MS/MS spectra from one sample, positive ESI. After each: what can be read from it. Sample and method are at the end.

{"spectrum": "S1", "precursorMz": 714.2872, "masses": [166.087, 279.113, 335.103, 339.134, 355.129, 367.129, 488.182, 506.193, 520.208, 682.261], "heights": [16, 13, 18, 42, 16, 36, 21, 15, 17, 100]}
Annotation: Ion C35H44N3O13+, likely [M+H]+ of C35H43N3O13; structure open. Estimated probability 0.81. Energy setting: 27.5.
Peak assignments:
  166.087: C9H12NO2+
  279.113: C17H15N2O2+
  335.103: C19H15N2O4+
  339.134: C19H19N2O4+
  355.129: C19H19N2O5+
  367.129: C20H19N2O5+
  488.182: C27H26N3O6+
  506.193: C27H28N3O7+
  520.208: C28H30N3O7+ (C7H14O6 lost)
  682.261: C34H40N3O12+ (CH4O lost)

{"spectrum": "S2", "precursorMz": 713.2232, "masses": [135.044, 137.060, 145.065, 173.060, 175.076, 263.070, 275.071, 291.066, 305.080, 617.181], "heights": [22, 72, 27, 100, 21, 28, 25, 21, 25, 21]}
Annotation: Ion formula probably C39H37O13+. Estimated probability 0.57. Energy setting: 27.5.
Peak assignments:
  135.044: C8H7O2+
  137.060: C8H9O2+
  145.065: C10H9O+
  173.060: C11H9O2+
  175.076: C11H11O2+
  263.070: C17H11O3+
  275.071: C18H11O3+
  291.066: C18H11O4+
  617.181: C37H29O9+ (C2H8O4 lost)

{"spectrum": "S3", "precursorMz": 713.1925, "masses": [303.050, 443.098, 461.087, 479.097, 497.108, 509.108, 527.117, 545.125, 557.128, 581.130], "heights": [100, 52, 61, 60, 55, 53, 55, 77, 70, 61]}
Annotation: No confident formula. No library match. Energy setting: 27.5.

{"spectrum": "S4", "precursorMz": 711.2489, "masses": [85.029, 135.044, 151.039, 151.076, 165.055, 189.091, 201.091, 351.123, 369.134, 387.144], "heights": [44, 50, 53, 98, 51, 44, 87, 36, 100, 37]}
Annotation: Losses from the precursor: C12H20O10 to 387.144. Low-mass fragments fit 85.029 C4H5O2+. No confident formula. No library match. Energy setting: 27.5.

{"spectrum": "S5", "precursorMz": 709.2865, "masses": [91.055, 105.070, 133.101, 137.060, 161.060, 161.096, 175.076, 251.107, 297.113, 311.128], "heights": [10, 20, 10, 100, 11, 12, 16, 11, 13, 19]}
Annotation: Formula candidates: C38H45O13+, score 0.76. The first would be C38H44O13 as [M+H]+. If C38H45O13+: peaks explained: 311.128 C19H19O4+, 297.113 C18H17O4+, 251.107 C17H15O2+, 175.076 C11H11O2+, 161.096 C11H13O+, 161.060 C10H9O2+, 137.060 C8H9O2+, 133.101 C10H13+, 105.070 C8H9+, 91.055 C7H7+. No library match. Energy setting: 27.5.

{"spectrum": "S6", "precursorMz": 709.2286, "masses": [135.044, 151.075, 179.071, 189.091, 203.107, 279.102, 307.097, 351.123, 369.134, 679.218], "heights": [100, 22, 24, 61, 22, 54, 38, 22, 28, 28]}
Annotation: Ion formula probably C40H37O12+. Estimated probability 0.83. Energy setting: 27.5.
Peak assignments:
  135.044: C8H7O2+
  151.075: C9H11O2+
  179.071: C10H11O3+
  189.091: C12H13O2+
  203.107: C13H15O2+
  279.102: C18H15O3+
  307.097: C19H15O4+
  351.123: C21H19O5+
  369.134: C21H21O6+
  679.218: C39H35O11+ (CH2O lost)

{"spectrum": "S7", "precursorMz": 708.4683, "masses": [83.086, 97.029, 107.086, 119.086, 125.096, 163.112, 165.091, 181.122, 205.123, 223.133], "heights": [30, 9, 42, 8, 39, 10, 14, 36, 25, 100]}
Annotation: Ion formula probably C39H66NO10+. Estimated probability 0.59. Energy setting: 27.5.
Peak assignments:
  83.086: C6H11+
  97.029: C5H5O2+
  107.086: C8H11+
  119.086: C9H11+
  125.096: C8H13O+
  163.112: C11H15O+
  165.091: C10H13O2+
  181.122: C11H17O2+
  205.123: C13H17O2+
  223.133: C13H19O3+

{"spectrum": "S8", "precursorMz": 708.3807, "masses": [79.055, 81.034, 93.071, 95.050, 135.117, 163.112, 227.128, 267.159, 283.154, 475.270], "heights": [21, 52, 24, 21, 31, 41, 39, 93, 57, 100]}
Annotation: Ion C33H58NO15+, likely [M+NH4]+ of C33H54O15; structure open. Estimated probability 0.90. Energy setting: 27.5.
Peak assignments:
  79.055: C6H7+
  81.034: C5H5O+
  93.071: C7H9+
  95.050: C6H7O+
  135.117: C10H15+
  163.112: C11H15O+
  227.128: C12H19O4+
  267.159: C15H23O4+
  283.154: C15H23O5+

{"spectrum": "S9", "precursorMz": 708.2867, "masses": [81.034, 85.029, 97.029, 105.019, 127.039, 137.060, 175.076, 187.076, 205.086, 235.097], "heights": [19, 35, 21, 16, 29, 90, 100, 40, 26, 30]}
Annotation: Ion C34H46NO15+, likely [M+NH4]+ of C34H42O15; structure open. Estimated probability 0.78. Energy setting: 27.5.
Peak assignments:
  81.034: C5H5O+
  85.029: C4H5O2+
  97.029: C5H5O2+
  105.019: C3H5O4+
  127.039: C6H7O3+
  137.060: C8H9O2+
  175.076: C11H11O2+
  187.076: C12H11O2+
  205.086: C12H13O3+
  235.097: C13H15O4+

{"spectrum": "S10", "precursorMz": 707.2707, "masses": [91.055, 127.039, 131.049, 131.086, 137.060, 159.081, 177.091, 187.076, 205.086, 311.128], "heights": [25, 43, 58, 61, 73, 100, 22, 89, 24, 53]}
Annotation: Formula candidates: C38H43O13+, score 0.71. The first would be C38H42O13 as [M+H]+. If C38H43O13+: peaks explained: 311.128 C19H19O4+, 205.086 C12H13O3+, 187.076 C12H11O2+, 177.091 C11H13O2+, 159.081 C11H11O+, 137.060 C8H9O2+, 131.086 C10H11+, 131.049 C9H7O+, 127.039 C6H7O3+, 91.055 C7H7+. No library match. Energy setting: 27.5.

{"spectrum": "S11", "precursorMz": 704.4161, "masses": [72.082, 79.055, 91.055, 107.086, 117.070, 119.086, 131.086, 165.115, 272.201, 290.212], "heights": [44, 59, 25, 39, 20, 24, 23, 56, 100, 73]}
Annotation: Low-mass fragments fit 131.086 C10H11+, 119.086 C9H11+, 117.070 C9H9+, 107.086 C8H11+, 91.055 C7H7+, 79.055 C6H7+. Commonly read as 91.055 (benzyl or tropylium), though other structures fit. Formula candidates: C42H58NO8+, score 0.41. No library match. Energy setting: 27.5.

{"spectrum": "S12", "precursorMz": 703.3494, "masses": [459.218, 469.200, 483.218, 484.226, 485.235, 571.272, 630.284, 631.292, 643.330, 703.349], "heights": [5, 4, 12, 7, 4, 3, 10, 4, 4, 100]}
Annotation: Losses from the precursor: C2H4O2 to 643.330. Formula candidates: C40H46F3N4O4+, score 0.83. The first would be C40H45F3N4O4 as [M+H]+. If C40H46F3N4O4+: assigned ions: 630.284 C38H39F3NO4+, 571.272 C33H36FN4O4+, 485.235 C29H30FN4O2+. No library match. Energy setting: 27.5.

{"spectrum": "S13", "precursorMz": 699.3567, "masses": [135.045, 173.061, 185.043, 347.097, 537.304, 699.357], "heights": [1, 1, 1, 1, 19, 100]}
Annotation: Ion formula probably C33H56NaO14+. Estimated probability 0.81. Energy setting: 27.5.
Peak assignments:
  135.045: C8H7O2+
  173.061: C11H9O2+
  347.097: C12H20NaO10+
  537.304: C27H46NaO9+ (C6H10O5 lost)
  699.357: C33H56NaO14+ precursor

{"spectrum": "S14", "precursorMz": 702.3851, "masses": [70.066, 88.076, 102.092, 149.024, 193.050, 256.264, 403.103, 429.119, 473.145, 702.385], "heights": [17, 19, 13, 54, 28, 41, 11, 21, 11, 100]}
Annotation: Formula candidates: C38H56NO11+, score 0.58. If C38H56NO11+: fragments: 473.145 C24H25O10+, 429.119 C22H21O9+, 403.103 C20H19O9+, 256.264 C16H34NO+, 193.050 C10H9O4+, 149.024 C8H5O3+, 102.092 C5H12NO+, 88.076 C4H10NO+, 70.066 C4H8N+. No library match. Energy setting: 27.5.

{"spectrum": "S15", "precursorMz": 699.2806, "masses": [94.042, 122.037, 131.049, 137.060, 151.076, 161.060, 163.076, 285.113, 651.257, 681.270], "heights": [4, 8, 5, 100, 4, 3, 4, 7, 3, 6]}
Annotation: Ion C40H43O11+, likely [M+H]+ of C40H42O11; structure open. Estimated probability 0.82. Energy setting: 27.5.
Peak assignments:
  131.049: C9H7O+
  137.060: C8H9O2+
  151.076: C9H11O2+
  163.076: C10H11O2+
  285.113: C17H17O4+
  681.270: C40H41O10+ (H2O lost)

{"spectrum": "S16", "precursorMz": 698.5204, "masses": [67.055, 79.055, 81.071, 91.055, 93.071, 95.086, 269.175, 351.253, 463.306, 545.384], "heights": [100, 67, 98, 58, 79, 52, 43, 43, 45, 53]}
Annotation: Low-mass fragments fit 95.086 C7H11+, 93.071 C7H9+, 91.055 C7H7+, 81.071 C6H9+. Commonly read as 91.055 (benzyl or tropylium), though other structures fit. No confident formula. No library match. Energy setting: 27.5.

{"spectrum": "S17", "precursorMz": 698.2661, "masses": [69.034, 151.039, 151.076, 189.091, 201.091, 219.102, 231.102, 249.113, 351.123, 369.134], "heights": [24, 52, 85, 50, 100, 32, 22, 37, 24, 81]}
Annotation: Ion formula probably C32H44NO16+. Estimated probability 0.67. Energy setting: 27.5.
Peak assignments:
  69.034: C4H5O+
  151.039: C8H7O3+
  151.076: C9H11O2+
  189.091: C12H13O2+
  201.091: C13H13O2+
  219.102: C13H15O3+
  231.102: C14H15O3+
  249.113: C14H17O4+
  351.123: C21H19O5+
  369.134: C21H21O6+

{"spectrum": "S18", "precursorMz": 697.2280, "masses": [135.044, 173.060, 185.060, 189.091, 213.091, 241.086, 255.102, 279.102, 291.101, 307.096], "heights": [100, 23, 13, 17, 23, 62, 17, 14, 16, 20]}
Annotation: Formula candidates: C39H37O12+, score 0.63; C25H42N2NaO19+, score 0.10. The first would be C39H36O12 as [M+H]+. If C39H37O12+: fragment formulas: 307.096 C19H15O4+, 291.101 C19H15O3+, 279.102 C18H15O3+, 255.102 C16H15O3+, 241.086 C15H13O3+, 213.091 C14H13O2+, 189.091 C12H13O2+, 185.060 C12H9O2+, 173.060 C11H9O2+, 135.044 C8H7O2+. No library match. Energy setting: 27.5.

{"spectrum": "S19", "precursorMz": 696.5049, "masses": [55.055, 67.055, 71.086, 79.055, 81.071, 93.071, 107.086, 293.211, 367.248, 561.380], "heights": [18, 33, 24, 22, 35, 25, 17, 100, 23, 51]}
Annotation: Low-mass fragments fit 107.086 C8H11+, 93.071 C7H9+, 81.071 C6H9+. No confident formula. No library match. Energy setting: 27.5.

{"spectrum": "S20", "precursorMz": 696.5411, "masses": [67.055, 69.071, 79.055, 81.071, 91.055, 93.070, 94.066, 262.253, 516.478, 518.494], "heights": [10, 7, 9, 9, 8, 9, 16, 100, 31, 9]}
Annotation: A weak lead: HexCer 34:3;O2, C40H73NO8, [M+H]+. Estimated probability 0.56. Energy setting: 27.5.
Peak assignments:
  67.055: C5H7+
  69.071: C5H9+
  79.055: C6H7+
  81.071: C6H9+
  91.055: C7H7+
  93.070: C7H9+
  94.066: C6H8N+
  262.253: C18H32N+
  516.478: C34H62NO2+ (C6H12O6 lost)
  518.494: C34H64NO2+ (C6H10O6 lost)

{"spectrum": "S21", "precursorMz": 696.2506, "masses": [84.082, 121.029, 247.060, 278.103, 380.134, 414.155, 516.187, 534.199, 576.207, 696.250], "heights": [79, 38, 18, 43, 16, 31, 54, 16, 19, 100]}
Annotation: Ion formula probably C32H42NO16+. Estimated probability 0.58. Energy setting: 27.5.
Peak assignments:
  84.082: C5H10N+
  121.029: C7H5O2+
  247.060: C13H11O5+
  278.103: C14H16NO5+
  380.134: C18H22NO8+
  414.155: C22H24NO7+
  516.187: C26H30NO10+ (C6H12O6 lost)
  534.199: C26H32NO11+ (C6H10O5 lost)
  696.250: C32H42NO16+ precursor

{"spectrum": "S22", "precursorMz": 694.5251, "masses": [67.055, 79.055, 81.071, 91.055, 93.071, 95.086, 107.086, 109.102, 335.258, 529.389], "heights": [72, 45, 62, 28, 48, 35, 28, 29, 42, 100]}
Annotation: Low-mass fragments fit 109.102 C8H13+, 107.086 C8H11+, 95.086 C7H11+, 93.071 C7H9+, 91.055 C7H7+. Commonly read as 91.055 (benzyl or tropylium), though other structures fit. No confident formula. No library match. Energy setting: 27.5.

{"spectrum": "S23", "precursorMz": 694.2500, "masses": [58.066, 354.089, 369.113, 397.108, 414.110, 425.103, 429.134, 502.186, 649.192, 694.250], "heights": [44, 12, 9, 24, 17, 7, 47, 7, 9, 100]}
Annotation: Losses from the precursor: C2H7N to 649.192. No confident formula. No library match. Energy setting: 27.5.

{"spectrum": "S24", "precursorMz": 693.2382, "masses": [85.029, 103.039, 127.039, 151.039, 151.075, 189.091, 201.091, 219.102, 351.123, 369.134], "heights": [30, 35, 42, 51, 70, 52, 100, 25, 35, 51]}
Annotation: Ion formula probably C33H41O16+. Estimated probability 0.63. Energy setting: 27.5.
Peak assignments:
  85.029: C4H5O2+
  103.039: C4H7O3+
  127.039: C6H7O3+
  151.039: C8H7O3+
  151.075: C9H11O2+
  189.091: C12H13O2+
  201.091: C13H13O2+
  219.102: C13H15O3+
  351.123: C21H19O5+
  369.134: C21H21O6+

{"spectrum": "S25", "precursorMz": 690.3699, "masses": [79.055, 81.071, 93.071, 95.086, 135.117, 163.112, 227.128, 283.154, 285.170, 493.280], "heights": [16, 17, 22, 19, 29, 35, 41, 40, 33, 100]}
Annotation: A weak lead: MGDG 24:5;O4, C33H52O14, [M+NH4]+. Estimated probability 0.51. Energy setting: 27.5.
Peak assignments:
  79.055: C6H7+
  81.071: C6H9+
  93.071: C7H9+
  95.086: C7H11+
  135.117: C10H15+
  163.112: C11H15O+
  227.128: C12H19O4+
  283.154: C15H23O5+
  285.170: C15H25O5+
  493.280: C27H41O8+ (C6H15NO6 lost)

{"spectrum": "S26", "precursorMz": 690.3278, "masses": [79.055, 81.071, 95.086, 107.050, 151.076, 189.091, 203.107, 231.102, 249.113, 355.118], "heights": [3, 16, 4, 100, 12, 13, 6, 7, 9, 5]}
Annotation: Ion C39H48NO10+, likely [M+NH4]+ of C39H44O10; structure open. Estimated probability 0.85. Energy setting: 27.5.
Peak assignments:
  81.071: C6H9+
  95.086: C7H11+
  107.050: C7H7O+
  151.076: C9H11O2+
  189.091: C12H13O2+
  203.107: C13H15O2+
  231.102: C14H15O3+
  249.113: C14H17O4+
  355.118: C20H19O6+

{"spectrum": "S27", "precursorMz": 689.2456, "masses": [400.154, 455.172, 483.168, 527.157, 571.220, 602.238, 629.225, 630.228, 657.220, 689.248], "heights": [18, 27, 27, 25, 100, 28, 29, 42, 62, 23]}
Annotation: Losses from the precursor: CH4O to 657.220, C2H4O2 to 629.225. No confident formula. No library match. Energy setting: 27.5.

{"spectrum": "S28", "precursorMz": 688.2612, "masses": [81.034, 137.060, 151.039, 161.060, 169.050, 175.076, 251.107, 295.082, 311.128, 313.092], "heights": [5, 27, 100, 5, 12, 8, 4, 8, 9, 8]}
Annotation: Ion C34H42NO14+, likely [M+NH4]+ of C34H38O14; structure open. Estimated probability 0.83. Energy setting: 27.5.
Peak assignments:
  81.034: C5H5O+
  137.060: C8H9O2+
  151.039: C8H7O3+
  161.060: C10H9O2+
  169.050: C8H9O4+
  175.076: C11H11O2+
  251.107: C17H15O2+
  295.082: C14H15O7+
  311.128: C19H19O4+
  313.092: C14H17O8+
Structure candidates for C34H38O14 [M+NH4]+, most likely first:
  COc1cc(C(=O)OCC2OC(Oc3ccc(C4OCC5C(c6ccc(O)c(OC)c6)OCC45)cc3OC)C(O)C(O)C2O)ccc1O (0.21)
  something else (0.79)

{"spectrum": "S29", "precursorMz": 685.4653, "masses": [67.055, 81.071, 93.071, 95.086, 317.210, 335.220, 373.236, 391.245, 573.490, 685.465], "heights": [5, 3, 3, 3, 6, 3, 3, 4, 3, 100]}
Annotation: Ion C39H66NaO8+, likely [M+Na]+ of C39H66O8; structure open. Estimated probability 0.80. Energy setting: 27.5.
Peak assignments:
  67.055: C5H7+
  81.071: C6H9+
  93.071: C7H9+
  95.086: C7H11+
  317.210: C18H30NaO3+
  335.220: C18H32NaO4+
  373.236: C21H34NaO4+
  391.245: C21H36NaO5+
  573.490: C37H65O4+ (C2HNaO4 lost)
  685.465: C39H66NaO8+ precursor

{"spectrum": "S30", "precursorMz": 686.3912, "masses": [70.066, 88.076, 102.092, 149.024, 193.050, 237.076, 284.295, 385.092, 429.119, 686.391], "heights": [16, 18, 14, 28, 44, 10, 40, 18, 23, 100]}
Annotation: Formula candidates: C38H56NO10+, score 0.55. If C38H56NO10+: peaks explained: 429.119 C22H21O9+, 385.092 C20H17O8+, 284.295 C18H38NO+, 237.076 C12H13O5+, 193.050 C10H9O4+, 149.024 C8H5O3+, 102.092 C5H12NO+, 88.076 C4H10NO+, 70.066 C4H8N+. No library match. Energy setting: 27.5.

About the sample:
Organism listed for the study: Zanthoxylum armatum
MS platform: Q Exactive
Dataset: Reference metabolome of Zanthoxylum armatum, several tissues, redundant spectra removed
